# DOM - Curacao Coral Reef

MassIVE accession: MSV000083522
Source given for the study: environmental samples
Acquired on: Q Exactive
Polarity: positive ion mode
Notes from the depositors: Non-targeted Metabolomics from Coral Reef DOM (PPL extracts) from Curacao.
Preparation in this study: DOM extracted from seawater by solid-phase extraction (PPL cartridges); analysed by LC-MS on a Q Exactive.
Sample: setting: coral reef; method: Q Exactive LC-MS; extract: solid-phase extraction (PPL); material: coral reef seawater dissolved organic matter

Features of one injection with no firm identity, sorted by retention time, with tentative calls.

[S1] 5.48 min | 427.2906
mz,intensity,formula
81.070,167,C6H9+
83.049,999,C5H7O+
85.029,37,
85.065,82,C5H9O+
87.044,263,C4H7O2+
89.060,49,C4H9O2+
99.044,104,C5H7O2+
101.060,175,C5H9O2+
109.065,65,C7H9O+
111.081,42,C7H11O+
117.091,46,C6H13O2+
127.075,474,C7H11O2+
129.091,167,C7H13O2+
141.091,211,C8H13O2+
159.102,122,C8H15O3+
217.144,57,C11H21O4+
235.154,32,
293.196,45,C14H29O6+
427.293,55,precursor
Result: Ion C20H43O9+, likely [M+H]+ of C20H42O9; structure open.
Chance of each structure for C20H42O9 [M+H]+: CC(O)COCC(COCC(C)O)(COCC(C)O)COCC(C)OCC(C)O, p=0.44; CC(O)COCC(CO)(COCC(C)OCC(C)O)COCC(C)OCC(C)O, p=0.18; other, p=0.38

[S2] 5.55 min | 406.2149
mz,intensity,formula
79.054,16,C6H7+
81.070,12,C6H9+
86.097,12,C5H12N+
91.054,56,C7H7+
93.070,22,C7H9+
95.086,15,C7H11+
107.086,12,C8H11+
114.091,43,C6H12NO+
119.086,34,C9H11+
126.055,24,C6H8NO2+
127.031,31,C7H8Cl+
134.097,14,C9H12N+
142.087,41,C7H12NO2+
152.071,53,C8H10NO2+
166.087,15,C9H12NO2+
188.144,13,C13H18N+
216.139,24,C14H18NO+
216.175,259,C15H22N+
234.149,28,C14H20NO2+
308.178,34,C18H27ClNO+ (loss of C5H6O2)
388.206,180,
406.215,999,precursor
Result: [M+H]+ of C23H32ClNO3; a weak lead is halichlorine, CC1C=CC(O)C=C(Cl)CCOC(=O)C2=CCC3CCCC4(CCCC14)N3C2 or something close to it.
Chance of each structure for C23H32ClNO3 [M+H]+: halichlorine, CC1C=CC(O)C=C(Cl)CCOC(=O)C2=CCC3CCCC4(CCCC14)N3C2, p=0.27; other, p=0.73

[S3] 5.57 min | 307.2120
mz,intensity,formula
75.044,207,C3H7O2+
97.065,300,C6H9O+
113.060,45,C6H9O2+
115.075,999,C6H11O2+
117.091,184,C6H13O2+
119.085,44,C9H11+
133.086,114,C6H13O3+
134.096,55,
145.101,50,C11H13+
159.117,46,C12H15+
173.096,45,
173.117,44,C9H17O3+
187.111,57,
201.127,51,
215.107,46,
229.123,47,
243.138,91,
261.148,61,
271.133,43,
289.108,48,
289.144,105,
307.210,119,precursor
Result: Ion C15H31O6+, likely [M+H]+ of C15H30O6; structure open.

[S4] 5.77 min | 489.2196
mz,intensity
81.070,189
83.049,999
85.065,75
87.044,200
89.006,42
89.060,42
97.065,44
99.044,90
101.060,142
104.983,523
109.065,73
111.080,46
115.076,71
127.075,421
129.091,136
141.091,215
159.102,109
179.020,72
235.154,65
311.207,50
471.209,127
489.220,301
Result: Mass differences fit H2O to 471.209. Ranked ion formulas (unconfirmed): C20H41O9S2+ (score 0.68, explains 100%). Top candidate: [M+H]+ of C20H40O9S2. If C20H41O9S2+: fragment formulas: 471.209 C20H39O8S2+, 311.207 C14H31O7+, 235.154 C11H23O5+, 179.020 C6H11O2S2+, 159.102 C8H15O3+, 141.091 C8H13O2+, 129.091 C7H13O2+, 127.075 C7H11O2+, 115.076 C6H11O2+, 111.080 C7H11O+, 109.065 C7H9O+, 101.060 C5H9O2+, 99.044 C5H7O2+, 97.065 C6H9O+, 89.060 C4H9O2+, 89.006 C3H5OS+, 87.044 C4H7O2+, 85.065 C5H9O+, 83.049 C5H7O+, 81.070 C6H9+.

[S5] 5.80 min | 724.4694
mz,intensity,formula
81.070,36,
87.044,157,C4H7O2+
89.060,999,C4H9O2+
99.080,160,C6H11O+
107.070,31,
113.096,45,C7H13O+
131.070,53,C6H11O3+
133.086,877,C6H13O3+
143.107,83,C8H15O2+
177.112,235,C8H17O4+
187.133,44,C10H19O3+
221.138,33,
231.159,56,C12H23O4+
707.444,34,
Result: Ion formula probably C32H70NO16+.
Chance of each structure for C32H66O16 [M+NH4]+: OCCOCCOCCOCCOCCOCCOCCOCCCCOCCOCCOCCOCCOCCOCCOCCO (in silico), p=0.11; CCOCCOCCOCCOCCOCCOCCOCCOCCOCCOCCOCCOCCOCCOCCOCCO, p=0.04; other, p=0.85

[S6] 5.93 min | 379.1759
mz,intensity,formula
145.101,216,C11H13+
159.117,209,C12H15+
171.117,208,C13H15+
183.117,223,C14H15+
187.112,241,C13H15O+
213.127,223,C15H17O+
241.123,229,C16H17O2+
255.138,284,C17H19O2+
269.154,340,C18H21O2+
273.149,256,C17H21O3+
283.134,232,C18H19O3+ (loss of C2H8O4)
287.129,243,
287.165,294,C18H23O3+ (loss of C2H4O4)
297.149,455,C19H21O3+ (loss of CH6O4)
301.144,285,C18H21O4+ (loss of C2H6O3)
315.160,662,C19H23O4+ (loss of CH2O2 + H2O)
333.138,241,
333.168,294,
343.155,545,C20H23O5+ (loss of 2 H2O)
361.128,212,
361.166,680,
379.175,999,precursor
Result: Ion C20H27O7+, likely [M+H]+ of C20H26O7; structure open.

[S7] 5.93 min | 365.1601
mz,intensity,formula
81.070,57,C6H9+
84.081,72,
130.086,145,
147.113,322,
171.117,30,
203.144,44,C14H19O+
213.127,32,
219.175,999,C15H23O+
221.173,36,
241.122,30,
255.138,42,C17H19O2+
273.149,36,
283.133,35,
301.144,71,C18H21O4+ (loss of CH2O2 + H2O)
319.154,52,C18H23O5+ (loss of CH2O2)
329.138,50,C19H21O5+ (loss of 2 H2O)
329.175,36,
347.149,69,C19H23O6+ (loss of H2O)
347.187,37,
365.158,94,precursor
Result: Ion C19H25O7+, likely [M+H]+ of C19H24O7; structure open.

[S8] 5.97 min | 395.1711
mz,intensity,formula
109.065,427,C7H9O+
117.091,422,C6H13O2+
123.081,417,C8H11O+
157.101,363,C12H13+
160.134,411,
187.112,383,C13H15O+
214.116,438,
229.123,385,C15H17O2+
243.138,446,C16H19O2+
271.133,528,C17H19O3+
285.149,684,C18H21O3+
299.129,379,C18H19O4+ (loss of C2H8O4)
303.159,416,C18H23O4+ (loss of C2H4O4)
313.144,674,C19H21O4+ (loss of CH6O4)
317.139,442,C18H21O5+ (loss of C2H6O3)
331.154,957,C19H23O5+ (loss of CH2O2 + H2O)
349.166,402,
359.149,835,C20H23O6+ (loss of 2 H2O)
359.187,385,
360.181,531,
377.158,999,
395.169,660,precursor
Result: Ion C20H27O8+, likely [M+H]+ of C20H26O8; structure open.
